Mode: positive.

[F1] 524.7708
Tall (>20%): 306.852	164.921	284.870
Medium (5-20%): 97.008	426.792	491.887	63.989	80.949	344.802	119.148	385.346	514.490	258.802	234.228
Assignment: Reads as inorganic or metal-containing ion. RT 33.3 min. CE 27.5.

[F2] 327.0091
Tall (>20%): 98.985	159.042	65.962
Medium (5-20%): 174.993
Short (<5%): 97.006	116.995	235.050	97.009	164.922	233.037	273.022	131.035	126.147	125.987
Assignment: Best ion formula, uncertain: C9H19Cl3O4P+. RT 33.3 min. CE 27.5.

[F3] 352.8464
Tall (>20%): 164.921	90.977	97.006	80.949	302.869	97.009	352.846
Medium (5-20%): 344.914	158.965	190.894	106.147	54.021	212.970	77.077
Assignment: Reads as inorganic or metal-containing ion. The spectrum may be mixed. RT 33.3 min. CE 27.5.

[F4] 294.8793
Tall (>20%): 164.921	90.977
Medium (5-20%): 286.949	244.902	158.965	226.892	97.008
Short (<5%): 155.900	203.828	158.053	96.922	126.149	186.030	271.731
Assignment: Reads as inorganic or metal-containing ion. RT 33.5 min. CE 27.5.

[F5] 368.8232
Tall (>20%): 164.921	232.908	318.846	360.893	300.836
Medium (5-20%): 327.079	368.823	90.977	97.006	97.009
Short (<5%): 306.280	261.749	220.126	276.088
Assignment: Reads as inorganic or metal-containing ion. The spectrum may be mixed. RT 33.6 min. CE 27.5.

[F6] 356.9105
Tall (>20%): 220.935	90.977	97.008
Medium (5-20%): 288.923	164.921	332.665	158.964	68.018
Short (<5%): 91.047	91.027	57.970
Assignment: Reads as inorganic or metal-containing ion. This scan alone may not settle the call. RT 33.4 min. CE 27.5.

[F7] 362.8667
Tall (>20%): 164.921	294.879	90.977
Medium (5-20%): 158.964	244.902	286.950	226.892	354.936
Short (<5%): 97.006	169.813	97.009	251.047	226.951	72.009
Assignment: Reads as inorganic or metal-containing ion. RT 33.6 min. CE 27.5.

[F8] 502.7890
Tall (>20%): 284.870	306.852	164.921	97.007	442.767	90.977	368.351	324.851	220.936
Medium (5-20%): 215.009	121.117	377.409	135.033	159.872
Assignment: Reads as inorganic or metal-containing ion. RT 33.4 min. CE 27.5.

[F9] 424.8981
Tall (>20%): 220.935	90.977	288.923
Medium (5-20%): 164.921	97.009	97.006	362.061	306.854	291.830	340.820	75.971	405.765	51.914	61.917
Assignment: Reads as inorganic or metal-containing ion. This scan alone may not settle the call. RT 33.2 min. CE 27.5.

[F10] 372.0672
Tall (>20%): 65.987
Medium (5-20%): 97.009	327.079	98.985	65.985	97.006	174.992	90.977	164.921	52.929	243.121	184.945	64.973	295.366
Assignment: Reads as inorganic or metal-containing ion. This scan alone may not settle the call. RT 33.3 min. CE 27.5.

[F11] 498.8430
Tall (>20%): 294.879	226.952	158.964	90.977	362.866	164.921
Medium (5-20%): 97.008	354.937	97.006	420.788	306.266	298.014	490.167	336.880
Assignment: Reads as inorganic or metal-containing ion. The spectrum may be mixed. RT 33.2 min. CE 27.5.

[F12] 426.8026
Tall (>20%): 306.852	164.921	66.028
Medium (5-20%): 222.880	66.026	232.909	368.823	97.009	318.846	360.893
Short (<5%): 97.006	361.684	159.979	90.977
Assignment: Reads as inorganic or metal-containing ion. RT 33.5 min. CE 27.5.

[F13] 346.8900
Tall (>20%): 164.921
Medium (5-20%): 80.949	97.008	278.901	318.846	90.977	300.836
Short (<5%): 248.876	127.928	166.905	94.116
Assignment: Reads as inorganic or metal-containing ion. The spectrum may be mixed. RT 33.2 min. CE 27.5.

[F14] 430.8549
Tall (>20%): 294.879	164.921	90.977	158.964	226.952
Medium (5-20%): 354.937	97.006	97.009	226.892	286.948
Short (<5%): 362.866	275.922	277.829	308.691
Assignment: Reads as inorganic or metal-containing ion. RT 33.5 min. CE 27.5.

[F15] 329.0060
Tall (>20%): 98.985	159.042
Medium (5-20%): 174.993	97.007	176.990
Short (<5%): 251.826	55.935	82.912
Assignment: Best ion formula, uncertain: C9H19Cl3O4P+. The selected precursor is its M+2 isotope peak. RT 33.3 min. CE 27.5.

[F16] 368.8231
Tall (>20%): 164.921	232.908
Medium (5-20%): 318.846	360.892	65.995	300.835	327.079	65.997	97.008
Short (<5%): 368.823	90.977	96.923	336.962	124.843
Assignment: Reads as inorganic or metal-containing ion. The spectrum may be mixed. RT 33.2 min. CE 27.5.

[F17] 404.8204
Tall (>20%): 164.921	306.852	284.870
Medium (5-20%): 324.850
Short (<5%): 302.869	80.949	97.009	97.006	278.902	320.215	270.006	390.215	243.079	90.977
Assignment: Reads as inorganic or metal-containing ion. RT 33.5 min. CE 27.5.

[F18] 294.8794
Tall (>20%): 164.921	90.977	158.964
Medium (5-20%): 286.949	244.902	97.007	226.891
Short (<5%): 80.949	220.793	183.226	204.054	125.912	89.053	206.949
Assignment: Reads as inorganic or metal-containing ion. The spectrum may be mixed. RT 33.2 min. CE 27.5.

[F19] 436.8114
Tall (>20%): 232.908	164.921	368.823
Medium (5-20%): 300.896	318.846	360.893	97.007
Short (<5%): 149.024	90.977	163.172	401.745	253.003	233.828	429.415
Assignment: Reads as inorganic or metal-containing ion. The spectrum may be mixed. RT 33.2 min. CE 27.5.

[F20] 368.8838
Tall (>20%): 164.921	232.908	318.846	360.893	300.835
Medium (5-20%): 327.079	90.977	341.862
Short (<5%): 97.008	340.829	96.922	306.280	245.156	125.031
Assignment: Reads as inorganic or metal-containing ion. The spectrum may be mixed. RT 33.6 min. CE 27.5.

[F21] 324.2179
Tall (>20%): 66.047	97.007
Medium (5-20%): 149.024 [C8H5O3+]	101.060 [C5H9O2+]	115.076 [C6H11O2+]	190.842	220.910
Assignment: Ion C18H30NO4+, likely [M+NH4]+ of C18H26O4; structure open. Class: Benzene and substituted derivatives. RT 33.2 min. CE 27.5.

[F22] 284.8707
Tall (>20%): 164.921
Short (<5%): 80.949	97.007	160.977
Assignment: Reads as inorganic or metal-containing ion. RT 33.4 min. CE 27.5.

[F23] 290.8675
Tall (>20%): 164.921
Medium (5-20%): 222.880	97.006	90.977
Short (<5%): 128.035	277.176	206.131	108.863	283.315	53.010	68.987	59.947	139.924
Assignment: Reads as inorganic or metal-containing ion. RT 33.3 min. CE 27.5.

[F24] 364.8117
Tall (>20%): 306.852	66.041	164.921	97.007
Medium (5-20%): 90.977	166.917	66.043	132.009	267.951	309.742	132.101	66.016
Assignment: Reads as inorganic or metal-containing ion. RT 33.2 min. CE 27.5.

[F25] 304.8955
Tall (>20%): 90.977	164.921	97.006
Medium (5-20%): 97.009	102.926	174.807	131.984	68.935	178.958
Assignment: Reads as inorganic or metal-containing ion. This scan alone may not settle the call. RT 33.5 min. CE 27.5.

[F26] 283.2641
Tall (>20%): 283.264 [C18H35O2+ precursor]	95.086 [C7H11+]	109.102 [C8H13+]	83.086 [C6H11+]	81.071 [C6H9+]	97.102 [C7H13+]	135.117 [C10H15+]	89.060
Medium (5-20%): 107.086 [C8H11+]	71.086 [C5H11+]	97.009	164.921	69.071 [C5H9+]	123.117 [C9H15+]
Assignment: Ion C18H35O2+, likely [M+H]+ of C18H34O2; structure open. RT 33.3 min. CE 27.5.

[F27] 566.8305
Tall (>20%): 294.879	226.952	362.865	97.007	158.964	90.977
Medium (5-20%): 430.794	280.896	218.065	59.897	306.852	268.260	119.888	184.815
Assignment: Reads as inorganic or metal-containing ion. RT 33.2 min. CE 27.5.

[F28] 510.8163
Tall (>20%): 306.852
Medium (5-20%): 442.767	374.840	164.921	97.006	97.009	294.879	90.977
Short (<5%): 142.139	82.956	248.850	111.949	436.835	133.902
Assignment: Reads as inorganic or metal-containing ion. RT 33.2 min. CE 27.5.

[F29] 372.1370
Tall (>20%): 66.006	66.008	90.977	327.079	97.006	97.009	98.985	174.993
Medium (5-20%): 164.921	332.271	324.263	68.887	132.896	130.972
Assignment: Neutral losses: C2H7N to 327.079. The spectrum may be mixed. RT 33.6 min. CE 27.5.

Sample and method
Sample origin: Homo sapiens
MS platform: Thermo Q Exactive Orbitrap
Sample metadata: extract: ACN phase; material: Adipocyte spheroids; method: ACN phase; reversed phase C18; positive mode; treatment: adipogenic differentiation cocktail; strain: TERT-hWA; time: day 19
Dataset: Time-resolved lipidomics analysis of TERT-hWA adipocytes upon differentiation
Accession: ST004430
